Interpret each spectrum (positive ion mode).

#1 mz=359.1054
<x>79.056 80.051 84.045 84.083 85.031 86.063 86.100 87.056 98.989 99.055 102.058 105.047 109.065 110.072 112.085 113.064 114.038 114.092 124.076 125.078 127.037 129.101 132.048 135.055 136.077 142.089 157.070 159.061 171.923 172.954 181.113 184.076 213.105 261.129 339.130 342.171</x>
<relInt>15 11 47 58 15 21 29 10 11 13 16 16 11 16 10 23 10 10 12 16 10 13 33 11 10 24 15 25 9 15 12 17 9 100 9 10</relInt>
<assignment>"" "" "C4H6NO+" "" "" "" "" "C3H7N2O+" "C4H3OS+" "C4H7N2O+" "" "" "C7H9O+" "" "" "" "C5H8NS+" "C6H12NO+" "C7H10NO+" "" "" "" "C5H10NOS+" "C7H7N2O+" "C8H10NO+" "" "" "" "" "" "" "" "C10H17N2OS+" "C11H21N2O3S+ (H3PO4 lost)" "" ""</assignment>
Identity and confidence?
C11H24N2O7PS+; most likely C11H23N2O7PS as [M+H]+. No structure assigned. Confidence 0.89. Elutes at 2.3 min.
Candidates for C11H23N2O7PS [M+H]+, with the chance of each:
  47% Phosphopantetheine, CC(C)(COP(=O)(O)O)C(O)C(=O)NCCC(=O)NCCS
  53% none of these

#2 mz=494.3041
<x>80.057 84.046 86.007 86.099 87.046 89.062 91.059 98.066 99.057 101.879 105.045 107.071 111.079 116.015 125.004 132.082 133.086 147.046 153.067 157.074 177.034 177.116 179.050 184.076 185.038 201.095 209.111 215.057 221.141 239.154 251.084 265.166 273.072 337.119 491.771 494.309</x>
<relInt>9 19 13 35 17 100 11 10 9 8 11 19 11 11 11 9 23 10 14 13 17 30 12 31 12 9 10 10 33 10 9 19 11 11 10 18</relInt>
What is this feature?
By mass alone: 132.082 C9H10N+, 99.057 C4H7N2O+, 84.046 C4H6NO+. No confident formula. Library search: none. Elutes at 2.5 min.

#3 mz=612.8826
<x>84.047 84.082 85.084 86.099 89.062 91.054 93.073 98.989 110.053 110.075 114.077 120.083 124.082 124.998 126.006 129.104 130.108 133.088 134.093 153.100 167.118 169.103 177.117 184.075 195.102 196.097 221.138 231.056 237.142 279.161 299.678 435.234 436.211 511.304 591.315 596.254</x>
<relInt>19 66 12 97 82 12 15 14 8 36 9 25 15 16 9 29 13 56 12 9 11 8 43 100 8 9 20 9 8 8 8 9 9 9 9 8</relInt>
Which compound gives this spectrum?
By mass alone: 84.082 C5H10N+. No confident formula. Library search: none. Elutes at 2.6 min.

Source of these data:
Mass spectrometer: maXis
Preparation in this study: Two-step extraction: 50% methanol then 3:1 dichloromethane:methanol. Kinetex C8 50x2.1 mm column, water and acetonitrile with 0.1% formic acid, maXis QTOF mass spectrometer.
Run type: pooled QC
Dataset: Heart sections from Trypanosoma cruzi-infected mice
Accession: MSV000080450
